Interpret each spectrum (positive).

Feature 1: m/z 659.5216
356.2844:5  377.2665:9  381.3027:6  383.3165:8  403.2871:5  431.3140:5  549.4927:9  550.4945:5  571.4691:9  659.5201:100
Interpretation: Ion formula C39H72NaO6+; adduct and structure open. Class: Glycerolipids. Elutes at 634 s.

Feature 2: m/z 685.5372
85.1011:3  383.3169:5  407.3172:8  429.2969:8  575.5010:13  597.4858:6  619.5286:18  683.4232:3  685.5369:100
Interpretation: Best ion formula, uncertain: C41H74NaO6+. Elutes at 652 s.

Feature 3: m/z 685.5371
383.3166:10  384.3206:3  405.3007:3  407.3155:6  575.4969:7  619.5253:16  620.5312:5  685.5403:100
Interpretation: Best ion formula, uncertain: C41H74NaO6+. Elutes at 655 s.

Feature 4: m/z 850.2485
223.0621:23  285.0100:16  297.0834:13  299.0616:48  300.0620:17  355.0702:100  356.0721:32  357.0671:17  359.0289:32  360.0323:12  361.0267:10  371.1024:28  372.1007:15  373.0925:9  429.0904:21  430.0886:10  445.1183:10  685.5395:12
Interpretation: Likely siloxane background ion. Elutes at 657 s.

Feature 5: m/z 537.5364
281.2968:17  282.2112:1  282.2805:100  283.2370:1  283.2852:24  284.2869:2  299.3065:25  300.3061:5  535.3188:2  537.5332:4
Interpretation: Best ion formula, uncertain: C34H69N2O2+. This scan alone may not settle the call. Elutes at 715 s.

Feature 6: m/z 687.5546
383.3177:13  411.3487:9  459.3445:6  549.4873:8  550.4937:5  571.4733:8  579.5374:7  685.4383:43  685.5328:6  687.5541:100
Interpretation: Ion formula C41H76NaO6+; adduct and structure open. Elutes at 735 s.

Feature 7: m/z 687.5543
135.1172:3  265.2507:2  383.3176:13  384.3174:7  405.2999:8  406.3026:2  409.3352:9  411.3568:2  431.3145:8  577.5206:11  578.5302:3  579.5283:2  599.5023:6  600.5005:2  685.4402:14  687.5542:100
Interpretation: Ion formula C41H76NaO6+; adduct and structure open. Elutes at 750 s.

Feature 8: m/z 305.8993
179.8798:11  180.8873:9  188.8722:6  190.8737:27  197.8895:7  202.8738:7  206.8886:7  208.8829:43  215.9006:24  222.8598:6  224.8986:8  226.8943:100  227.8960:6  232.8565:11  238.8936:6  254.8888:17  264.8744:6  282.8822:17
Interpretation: Likely inorganic or metal-containing ion. Elutes at 796 s.

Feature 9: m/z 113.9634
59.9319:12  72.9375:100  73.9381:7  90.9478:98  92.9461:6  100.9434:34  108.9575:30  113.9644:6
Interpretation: Likely inorganic or metal-containing ion. Elutes at 798 s.

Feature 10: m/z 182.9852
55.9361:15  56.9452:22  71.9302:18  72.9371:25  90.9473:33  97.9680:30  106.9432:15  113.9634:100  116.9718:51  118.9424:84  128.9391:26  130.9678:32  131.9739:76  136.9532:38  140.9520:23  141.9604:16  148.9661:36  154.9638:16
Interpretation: Likely inorganic or metal-containing ion. Elutes at 801 s.

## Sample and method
Source given for the study: food metagenome
MS platform: maXis
Material: food and beverage
Method: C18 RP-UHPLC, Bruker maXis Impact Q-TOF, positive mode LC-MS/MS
Extract: ethanol
Title: Global Foodomics dataset 3500
Keywords: food
MassIVE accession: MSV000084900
